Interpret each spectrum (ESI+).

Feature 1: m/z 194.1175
{"masses": [194.1175, 135.0441, 58.0657, 188.9249, 107.0489, 94.0649, 149.0600, 84.9597], "heights": [9999, 5654, 1611, 865, 411, 158, 138, 134], "assignment": ["precursor", "C8H7O2+ loss of C3H9N", "C3H8N+", "", "C7H7O+ loss of C4H9NO", "", "", ""]}
Annotation: [M]+ of C11H16NO2; best candidate, uncertain: (4-carboxyphenyl)methyl-trimethylazanium, C[N+](C)(C)Cc1ccc(C(=O)O)cc1. (p = 0.57). RT 0.6 min.
Ranked candidates for C11H16NO2 [M]+: (4-carboxyphenyl)methyl-trimethylazanium, C[N+](C)(C)Cc1ccc(C(=O)O)cc1 (0.57) | (3-carboxyphenyl)methyl-trimethylazanium, C[N+](C)(C)Cc1cccc(C(=O)O)c1 (0.06) | other (0.37)

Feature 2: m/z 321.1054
{"masses": [321.1055, 261.0849, 258.7727, 161.8200], "heights": [9999, 6557, 648, 567], "assignment": ["precursor", "C11H14N2NaO4+ loss of C2H4O2", "", ""]}
Annotation: Tentative composition C13H18N2NaO6+. A better scan would help confirm this. (p = 0.86). RT 0.6 min.

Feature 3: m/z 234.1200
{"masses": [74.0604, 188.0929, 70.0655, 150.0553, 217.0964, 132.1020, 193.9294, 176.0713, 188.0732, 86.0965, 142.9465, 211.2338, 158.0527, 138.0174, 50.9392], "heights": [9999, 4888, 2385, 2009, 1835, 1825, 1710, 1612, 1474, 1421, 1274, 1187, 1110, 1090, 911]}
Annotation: Small ions: 132.1020 C6H14NO2+, 86.0965 C5H12N+, 74.0604 C3H8NO+, 70.0655 C4H8N+. RT 0.6 min.

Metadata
Species: Mus musculus
Instrument: Q Exactive
Sample: strain: C57BL/6N; setting: normal light:dark cycle; treatment: vehicle (borate-buffered saline); latitude and longitude as deposited: 40.10 N, 107.25 W; time: day -1; material: feces; method: C18 reverse phase, positive mode, Q Exactive; social defeat: SHC
Project: ONR Primary - Stool
